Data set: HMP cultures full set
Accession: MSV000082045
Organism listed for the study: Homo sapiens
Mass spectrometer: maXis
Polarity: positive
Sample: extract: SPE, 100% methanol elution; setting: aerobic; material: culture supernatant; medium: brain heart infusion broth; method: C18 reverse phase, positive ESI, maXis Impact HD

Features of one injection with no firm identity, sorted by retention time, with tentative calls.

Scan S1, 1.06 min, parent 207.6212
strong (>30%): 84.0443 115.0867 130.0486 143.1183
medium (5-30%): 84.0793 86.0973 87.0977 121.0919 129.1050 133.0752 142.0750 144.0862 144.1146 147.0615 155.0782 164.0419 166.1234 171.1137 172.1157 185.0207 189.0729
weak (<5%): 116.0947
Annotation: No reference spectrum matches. Formula: undetermined.

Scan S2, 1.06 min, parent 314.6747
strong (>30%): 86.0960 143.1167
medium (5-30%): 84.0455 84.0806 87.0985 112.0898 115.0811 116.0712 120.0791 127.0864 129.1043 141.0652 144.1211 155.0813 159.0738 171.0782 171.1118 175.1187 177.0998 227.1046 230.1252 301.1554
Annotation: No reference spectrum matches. Formula: undetermined. Fragments with one fitting formula: 86.0960 C5H12N+, 84.0806 C5H10N+. Possible markers: 86.0960 (leucine or isoleucine immonium).

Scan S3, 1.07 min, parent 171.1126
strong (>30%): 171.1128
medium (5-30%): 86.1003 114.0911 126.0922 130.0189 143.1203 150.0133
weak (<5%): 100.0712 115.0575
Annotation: Ion formula C8H15N2O2+; adduct and structure open. A better scan would help confirm this.

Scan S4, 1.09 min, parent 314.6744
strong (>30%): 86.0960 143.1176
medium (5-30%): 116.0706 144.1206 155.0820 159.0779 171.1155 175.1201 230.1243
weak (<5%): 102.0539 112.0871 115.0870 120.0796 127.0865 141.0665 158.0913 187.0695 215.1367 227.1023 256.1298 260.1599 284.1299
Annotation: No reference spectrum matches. Formula: undetermined. Fragments with one fitting formula: 86.0960 C5H12N+. Possible markers: 86.0960 (leucine or isoleucine immonium).

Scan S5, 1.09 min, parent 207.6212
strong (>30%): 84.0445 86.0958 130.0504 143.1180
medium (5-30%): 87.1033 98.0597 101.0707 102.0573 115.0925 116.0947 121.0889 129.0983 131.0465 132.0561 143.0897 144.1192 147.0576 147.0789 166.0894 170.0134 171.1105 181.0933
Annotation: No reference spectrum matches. Formula: undetermined.

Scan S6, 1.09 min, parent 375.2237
strong (>30%): 86.0964 [C5H12N+] 136.0743 157.0967 [C7H13N2O2+] 203.1015 [C8H15N2O4+] 233.1281 [C13H17N2O2+] 261.1241 [C14H17N2O3+]
medium (5-30%): 86.0596 [C4H8NO+] 102.0557 [C4H8NO2+] 116.0709 [C5H10NO2+] 143.1175 [C7H15N2O+] 171.1127 [C8H15N2O2+] 171.1473 185.0938 [C11H11N3+•] 199.1789 [C11H23N2O+] 204.1032 205.1169 [C8H17N2O4+] 234.1311 262.1362 270.1810 [C13H24N3O3+] 279.1359 302.1746 [C16H22N4O2+•] 373.2087
Annotation: C16H31N4O6+; most likely C16H30N4O6 as [M+H]+. No structure assigned. Class: Polypeptides. A better scan would help confirm this. Confidence 0.93.

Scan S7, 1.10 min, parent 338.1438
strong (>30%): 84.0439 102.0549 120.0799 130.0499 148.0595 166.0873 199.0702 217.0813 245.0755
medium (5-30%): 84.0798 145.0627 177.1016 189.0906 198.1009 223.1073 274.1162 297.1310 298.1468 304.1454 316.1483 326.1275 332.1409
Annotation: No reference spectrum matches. Formula: undetermined. Fragments with one fitting formula: 130.0499 C5H8NO3+, 102.0549 C4H8NO2+, 84.0798 C5H10N+, 84.0439 C4H6NO+. Possible markers: 84.0439 (glutamate or glutamine fragment).

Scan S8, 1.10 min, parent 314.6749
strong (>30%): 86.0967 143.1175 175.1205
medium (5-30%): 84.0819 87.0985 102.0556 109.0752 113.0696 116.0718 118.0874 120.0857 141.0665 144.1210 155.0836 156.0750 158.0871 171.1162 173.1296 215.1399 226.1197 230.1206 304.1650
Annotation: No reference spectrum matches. Formula: undetermined. Fragments with one fitting formula: 102.0556 C4H8NO2+, 86.0967 C5H12N+. Possible markers: 86.0967 (leucine or isoleucine immonium).

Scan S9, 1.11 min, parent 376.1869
strong (>30%): 136.0753 [C8H10NO+] 233.1284 [C13H17N2O2+] 261.1235 [C14H17N2O3+]
medium (5-30%): 86.0956 [C5H12N+] 116.0704 [C5H10NO2+] 234.1314 262.1294 279.1339 [C14H19N2O4+] 376.1871 [precursor]
weak (<5%): 84.0434 102.0547 119.0465 120.0812 129.1006 157.0938 171.1123 173.0934 203.1017 [C8H15N2O4+] 204.1036 226.1160 280.1325 303.1678
Annotation: [M+H]+ of C19H25N3O5; probably Pro-Tyr-Pro, O=C(NC(Cc1ccc(O)cc1)C(=O)N1CCCC1C(=O)O)C1CCCN1 or a near isomer. Confidence 0.73.
Possible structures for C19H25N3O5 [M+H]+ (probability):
Pro-Tyr-Pro, O=C(NC(Cc1ccc(O)cc1)C(=O)N1CCCC1C(=O)O)C1CCCN1 (0.73)
none of these (0.27)

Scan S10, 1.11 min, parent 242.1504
strong (>30%): 84.0441 [C4H6NO+] 86.0957 [C5H12N+] 197.1280 [C10H17N2O2+] 225.1240 [C11H17N2O3+]
medium (5-30%): 87.1002 113.1077 [C6H13N2+] 129.0757 141.1039 152.1107 169.1324 [C9H17N2O+] 226.1294
weak (<5%): 86.0665 106.0503 110.0664 112.0778 129.1023 [C6H13N2O+] 132.1003 164.1061 185.1209 198.1262 221.7510 225.0907
Annotation: Tentatively CC(C)CC1NC(=O)C(CCC(N)=O)NC1=O or a related isomer (C11H19N3O3, [M+H]+). Class: Carboxylic acids and derivatives. Confidence 0.60.
Possible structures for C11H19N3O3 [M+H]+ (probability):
CC(C)CC1NC(=O)C(CCC(N)=O)NC1=O (0.60)
3-(5-butan-2-yl-3,6-dioxopiperazin-2-yl)propanamide, CCC(C)C1NC(=O)C(CCC(N)=O)NC1=O (in silico) (0.03)
none of these (0.37)

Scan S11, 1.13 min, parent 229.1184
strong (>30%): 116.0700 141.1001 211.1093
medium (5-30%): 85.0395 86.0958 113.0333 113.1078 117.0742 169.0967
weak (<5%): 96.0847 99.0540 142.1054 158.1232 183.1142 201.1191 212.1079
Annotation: Ion formula C10H17N2O4+; adduct and structure open. A better scan would help confirm this.

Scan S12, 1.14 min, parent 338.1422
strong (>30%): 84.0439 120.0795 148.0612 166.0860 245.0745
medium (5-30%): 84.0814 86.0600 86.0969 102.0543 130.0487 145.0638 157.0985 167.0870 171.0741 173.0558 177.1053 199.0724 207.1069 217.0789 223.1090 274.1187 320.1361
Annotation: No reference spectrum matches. Formula: undetermined. Fragments with one fitting formula: 102.0543 C4H8NO2+, 86.0969 C5H12N+, 86.0600 C4H8NO+, 84.0814 C5H10N+, 84.0439 C4H6NO+. Possible markers: 84.0439 (glutamate or glutamine fragment).

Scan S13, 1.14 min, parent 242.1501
strong (>30%): 84.0439 [C4H6NO+] 86.0972 [C5H12N+] 197.1276 [C10H17N2O2+] 225.1232 [C11H17N2O3+]
medium (5-30%): 84.0800 [C5H10N+] 85.0455 91.0534 [C7H7+] 107.0844 [C8H11+] 122.0575 124.0362 129.1038 130.0516 140.0032 140.0877 165.9644 170.0505 191.0756 195.1066 201.0386 223.9778 225.0794 226.1309 [C11H18N2O3+•]
Annotation: Tentatively CC(C)CC1NC(=O)C(CCC(N)=O)NC1=O or a related isomer (C11H19N3O3, [M+H]+). Class: Carboxylic acids and derivatives. Confidence 0.64.
Possible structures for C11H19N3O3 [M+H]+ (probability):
CC(C)CC1NC(=O)C(CCC(N)=O)NC1=O (0.64)
3-(5-butan-2-yl-3,6-dioxopiperazin-2-yl)propanamide, CCC(C)C1NC(=O)C(CCC(N)=O)NC1=O (in silico) (0.03)
none of these (0.33)

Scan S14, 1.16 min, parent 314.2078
strong (>30%): 169.1342 [C9H17N2O+] 197.1292 [C10H17N2O2+] 314.2067 [precursor]
medium (5-30%): 120.0783 129.1034 170.1362 217.1537 [C10H21N2O3+]
weak (<5%): 84.0433 84.0821 86.0974 113.0716 [C5H9N2O+] 116.0729 118.0843 132.1005 171.1389 185.0968 198.1313 215.1360 218.1578 229.1521 240.1304 286.1723
Annotation: [M+H]+ of C15H27N3O4; probably Pro-Val-Val, CC(C)C(NC(=O)C(NC(=O)C1CCCN1)C(C)C)C(=O)O or a near isomer. Class: Polypeptides. Confidence 0.76.
Possible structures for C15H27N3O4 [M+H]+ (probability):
Pro-Val-Val, CC(C)C(NC(=O)C(NC(=O)C1CCCN1)C(C)C)C(=O)O (0.76)
none of these (0.24)

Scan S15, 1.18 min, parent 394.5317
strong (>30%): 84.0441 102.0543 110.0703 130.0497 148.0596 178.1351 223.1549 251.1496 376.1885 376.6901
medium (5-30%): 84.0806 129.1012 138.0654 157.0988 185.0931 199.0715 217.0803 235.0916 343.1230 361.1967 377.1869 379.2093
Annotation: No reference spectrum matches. Formula: undetermined. Fragments with one fitting formula: 130.0497 C5H8NO3+, 102.0543 C4H8NO2+, 84.0806 C5H10N+, 84.0441 C4H6NO+. Possible markers: 84.0806 (lysine or pipecolate immonium), 84.0441 (glutamate or glutamine fragment).
